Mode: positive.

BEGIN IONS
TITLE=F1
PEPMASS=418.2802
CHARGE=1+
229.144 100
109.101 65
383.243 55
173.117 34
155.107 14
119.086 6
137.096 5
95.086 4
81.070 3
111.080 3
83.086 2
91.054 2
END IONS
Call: Tentative composition C21H40NO7+. Eluted at 281 s.
Annotated peaks: 109.101 C8H13+ | 119.086 C9H11+ | 137.096 C9H13O+ | 155.107 C9H15O2+ | 173.117 C9H17O3+ | 229.144 C12H21O4+ (loss of C9H19NO3) | 383.243 C21H35O6+ (loss of H2O + NH3)

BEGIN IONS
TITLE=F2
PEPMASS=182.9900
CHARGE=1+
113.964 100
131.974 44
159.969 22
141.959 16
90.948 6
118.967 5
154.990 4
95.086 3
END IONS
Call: Likely inorganic or metal-containing ion. Confidence 0.80. Eluted at 303 s.

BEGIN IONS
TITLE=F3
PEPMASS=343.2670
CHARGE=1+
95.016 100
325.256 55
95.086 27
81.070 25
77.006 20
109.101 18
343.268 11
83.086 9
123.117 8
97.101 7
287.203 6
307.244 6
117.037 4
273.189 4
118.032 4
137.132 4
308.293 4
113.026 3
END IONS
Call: C20H39O2S+; most likely C20H38O2S as [M+H]+. No structure assigned. Confidence 0.76. Eluted at 291 s.
Ranked candidates for C20H38O2S [M+H]+: CCCCCC=CCC=CCCCCCCCCS(=O)CCO (in silico), p=0.18 | none of these, p=0.82
Annotated peaks: 77.006 C2H5OS+ | 81.070 C6H9+ | 83.086 C6H11+ | 95.016 C2H7O2S+ | 95.086 C7H11+ | 97.101 C7H13+ | 109.101 C8H13+ | 123.117 C9H15+ | 287.203 C16H31O2S+ (loss of C4H8) | 307.244 C20H35S+ (loss of 2 H2O) | 325.256 C20H37OS+ (loss of H2O) | 343.268 C20H39O2S+ precursor

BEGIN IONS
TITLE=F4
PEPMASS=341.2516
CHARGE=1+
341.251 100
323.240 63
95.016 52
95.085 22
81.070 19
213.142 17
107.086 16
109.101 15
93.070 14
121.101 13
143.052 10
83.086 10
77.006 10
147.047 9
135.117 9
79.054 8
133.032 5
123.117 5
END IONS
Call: Ranked ion formulas (unconfirmed): C20H37O2S+ (94% of fragment height). Assuming C20H37O2S+: fragments: 323.240 C20H35OS+, 147.047 C6H11O2S+, 143.052 C7H11OS+, 135.117 C10H15+, 133.032 C5H9O2S+, 123.117 C9H15+, 121.101 C9H13+, 109.101 C8H13+, 107.086 C8H11+, 95.085 C7H11+, 95.016 C2H7O2S+, 93.070 C7H9+, 83.086 C6H11+, 81.070 C6H9+, 79.054 C6H7+, 77.006 C2H5OS+. Eluted at 298 s.

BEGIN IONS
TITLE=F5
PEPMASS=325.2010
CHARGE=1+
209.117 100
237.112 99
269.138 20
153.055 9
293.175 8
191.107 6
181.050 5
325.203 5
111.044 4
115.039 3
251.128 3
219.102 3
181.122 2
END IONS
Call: C18H29O5+; most likely C18H28O5 as [M+H]+. No structure assigned. Confidence 0.84. Eluted at 304 s.
Annotated peaks: 111.044 C6H7O2+ | 153.055 C8H9O3+ (loss of C10H20O2) | 181.050 C9H9O4+ (loss of C9H20O) | 191.107 C12H15O2+ (loss of C6H14O3) | 209.117 C12H17O3+ (loss of C6H12O2) | 237.112 C13H17O4+ (loss of C5H12O) | 269.138 C14H21O5+ (loss of C4H8) | 293.175 C17H25O4+ (loss of CH4O) | 325.203 C18H29O5+ precursor

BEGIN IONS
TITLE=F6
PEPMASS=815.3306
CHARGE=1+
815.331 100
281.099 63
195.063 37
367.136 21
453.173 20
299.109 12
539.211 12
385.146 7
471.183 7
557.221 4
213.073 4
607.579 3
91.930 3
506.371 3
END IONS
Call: Likely CC(O)CC(=O)OC(C)CC(=O)OC(C)CC(=O)OC(C)CC(=O)OC(C)CC(=O)OC(C)CC(=O)OC(C)CC(=O)OC(C)CC(=O)OC(C)CC(=O)O (C36H56O19, [M+Na]+). Class: Carboxylic acids and derivatives. Confidence 0.78. Eluted at 292 s.
Ranked candidates for C36H56O19 [M+Na]+: CC(O)CC(=O)OC(C)CC(=O)OC(C)CC(=O)OC(C)CC(=O)OC(C)CC(=O)OC(C)CC(=O)OC(C)CC(=O)OC(C)CC(=O)OC(C)CC(=O)O, p=0.78 | none of these, p=0.22
Annotated peaks: 195.063 C8H12NaO4+ | 213.073 C8H14NaO5+ | 281.099 C12H18NaO6+ | 299.109 C12H20NaO7+ | 367.136 C16H24NaO8+ | 385.146 C16H26NaO9+ | 471.183 C20H32NaO11+ | 815.331 C36H56NaO19+ precursor

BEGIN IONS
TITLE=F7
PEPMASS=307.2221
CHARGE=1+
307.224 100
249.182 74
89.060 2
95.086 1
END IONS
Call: C17H32NaO3+; most likely C17H32O3 as [M+Na]+. No structure assigned. Confidence 0.74. Eluted at 284 s.
Annotated peaks: 249.182 C14H26NaO2+ (loss of C3H6O) | 307.224 C17H32NaO3+ precursor

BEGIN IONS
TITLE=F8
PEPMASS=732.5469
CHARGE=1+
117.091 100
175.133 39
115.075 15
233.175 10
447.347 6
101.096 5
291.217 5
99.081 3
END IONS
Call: Likely PPG (12), CC(O)COC(C)COC(C)COC(C)COC(C)COC(C)COC(C)COC(C)COC(C)COC(C)COC(C)COC(C)CO (C36H74O13, [M+NH4]+). Class: Organooxygen compounds. Confidence 0.89. Eluted at 295 s.
Ranked candidates for C36H74O13 [M+NH4]+: PPG (12), CC(O)COC(C)COC(C)COC(C)COC(C)COC(C)COC(C)COC(C)COC(C)COC(C)COC(C)COC(C)CO, p=0.89 | none of these, p=0.11
Annotated peaks: 101.096 C6H13O+ | 115.075 C6H11O2+ | 117.091 C6H13O2+ | 175.133 C9H19O3+ | 233.175 C12H25O4+ | 291.217 C15H31O5+

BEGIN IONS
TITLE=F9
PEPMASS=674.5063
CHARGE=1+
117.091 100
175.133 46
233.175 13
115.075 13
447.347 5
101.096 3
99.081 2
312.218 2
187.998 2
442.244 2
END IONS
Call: Likely PPG (11), CC(O)COC(C)COC(C)COC(C)COC(C)COC(C)COC(C)COC(C)COC(C)COC(C)COC(C)CO (C33H68O12, [M+NH4]+). Class: Organooxygen compounds. Confidence 0.71. Eluted at 280 s.
Ranked candidates for C33H68O12 [M+NH4]+: PPG (11), CC(O)COC(C)COC(C)COC(C)COC(C)COC(C)COC(C)COC(C)COC(C)COC(C)COC(C)CO, p=0.71 | none of these, p=0.29
Annotated peaks: 115.075 C6H11O2+ | 117.091 C6H13O2+ | 175.133 C9H19O3+ | 233.175 C12H25O4+

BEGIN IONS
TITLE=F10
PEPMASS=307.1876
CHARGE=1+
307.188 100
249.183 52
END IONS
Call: Tentative composition C16H28NaO4+. Confidence 0.84. Eluted at 284 s.
Ranked candidates for C16H28O4 [M+Na]+: CC1CCC2(CC1C)OOC1(CCC(C)C(C)C1)OO2, p=0.12 | 5-oxo-2-undecyloxolane-3-carboxylic acid, CCCCCCCCCCCC1OC(=O)CC1C(=O)O, p=0.04 | none of these, p=0.84
Annotated peaks: 249.183 C14H26NaO2+ (loss of C2H2O2) | 307.188 C16H28NaO4+ precursor

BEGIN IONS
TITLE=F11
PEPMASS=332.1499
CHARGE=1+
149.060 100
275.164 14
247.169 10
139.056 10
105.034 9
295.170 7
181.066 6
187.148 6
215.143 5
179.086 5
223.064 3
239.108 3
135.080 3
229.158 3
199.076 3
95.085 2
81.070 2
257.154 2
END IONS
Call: Tentative composition C18H22NO5+. Confidence 0.80. Eluted at 299 s.
Annotated peaks: 105.034 C7H5O+ | 149.060 C9H9O2+ (loss of C9H13NO3) | 179.086 C14H11+ (loss of C4H11NO5) | 181.066 C13H9O+ (loss of C5H13NO4) | 187.148 C14H19+ (loss of C4H3NO5) | 215.143 C15H19O+ (loss of C3H3NO4)

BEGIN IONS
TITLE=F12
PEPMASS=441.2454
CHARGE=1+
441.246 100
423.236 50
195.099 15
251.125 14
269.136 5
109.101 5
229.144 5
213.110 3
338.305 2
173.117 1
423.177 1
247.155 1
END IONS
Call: Tentative composition C21H38NaO8+. Eluted at 275 s.
Annotated peaks: 109.101 C8H13+ | 195.099 C9H16NaO3+ | 213.110 C9H18NaO4+ | 229.144 C12H21O4+ | 251.125 C12H20NaO4+ (loss of C9H18O4) | 269.136 C12H22NaO5+ (loss of C9H16O3) | 423.236 C21H36NaO7+ (loss of H2O) | 441.246 C21H38NaO8+ precursor

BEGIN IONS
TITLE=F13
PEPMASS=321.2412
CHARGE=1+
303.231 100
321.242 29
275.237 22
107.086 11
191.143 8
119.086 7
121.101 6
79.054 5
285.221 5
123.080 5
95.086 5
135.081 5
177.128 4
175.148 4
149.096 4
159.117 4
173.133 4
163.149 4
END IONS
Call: [M+H]+ of C20H32O3; a weak lead is 12,15-Epoxy-13,14-dimethyloctadeca-12,14,16-trienoic acid, CC=Cc1oc(CCCCCCCCCCC(=O)O)c(C)c1C or something close to it. Confidence 0.56. Eluted at 275 s.
Ranked candidates for C20H32O3 [M+H]+: 12,15-Epoxy-13,14-dimethyloctadeca-12,14,16-trienoic acid, CC=Cc1oc(CCCCCCCCCCC(=O)O)c(C)c1C, p=0.56 | 6-Oxocativic acid, CC1=CC(=O)C2C(C)(C)CCCC2(C)C1CCC(C)CC(=O)O, p=0.06 | none of these, p=0.38
Annotated peaks: 79.054 C6H7+ | 95.086 C7H11+ | 107.086 C8H11+ | 119.086 C9H11+ | 121.101 C9H13+ | 123.080 C8H11O+ (loss of C12H22O2) | 135.081 C9H11O+ (loss of C11H22O2) | 175.148 C13H19+ (loss of C7H14O3) | 177.128 C12H17O+ (loss of C8H16O2) | 191.143 C13H19O+ (loss of C7H14O2) | 275.237 C19H31O+ (loss of CH2O2) | 285.221 C20H29O+ (loss of 2 H2O) | 303.231 C20H31O2+ (loss of H2O) | 321.242 C20H33O3+ precursor

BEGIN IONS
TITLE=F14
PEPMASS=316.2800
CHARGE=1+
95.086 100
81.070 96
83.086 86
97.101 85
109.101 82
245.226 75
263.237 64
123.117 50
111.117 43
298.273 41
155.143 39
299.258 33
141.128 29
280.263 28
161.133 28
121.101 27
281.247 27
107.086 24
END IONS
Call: Fragments with one fitting formula: 111.117 C8H15+, 109.101 C8H13+, 107.086 C8H11+, 97.101 C7H13+, 95.086 C7H11+, 83.086 C6H11+, 81.070 C6H9+. Eluted at 282 s.

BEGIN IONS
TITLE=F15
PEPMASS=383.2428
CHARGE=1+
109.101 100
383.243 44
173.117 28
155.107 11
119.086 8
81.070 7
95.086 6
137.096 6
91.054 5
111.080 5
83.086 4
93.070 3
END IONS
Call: Ranked ion formulas (unconfirmed): C21H35O6+ (100% of fragment height). Assuming C21H35O6+: assigned ions: 173.117 C9H17O3+, 155.107 C9H15O2+, 137.096 C9H13O+, 119.086 C9H11+, 111.080 C7H11O+, 109.101 C8H13+, 95.086 C7H11+, 91.054 C7H7+, 83.086 C6H11+, 81.070 C6H9+. Eluted at 279 s.

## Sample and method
MS platform: Q Exactive
Study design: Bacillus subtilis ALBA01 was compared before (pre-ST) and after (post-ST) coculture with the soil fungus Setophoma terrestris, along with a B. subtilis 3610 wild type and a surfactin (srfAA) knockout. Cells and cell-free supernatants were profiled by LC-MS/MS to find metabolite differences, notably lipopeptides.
Run type: blank
Data set: Bacilus subtilis fungus interaction II
Keywords: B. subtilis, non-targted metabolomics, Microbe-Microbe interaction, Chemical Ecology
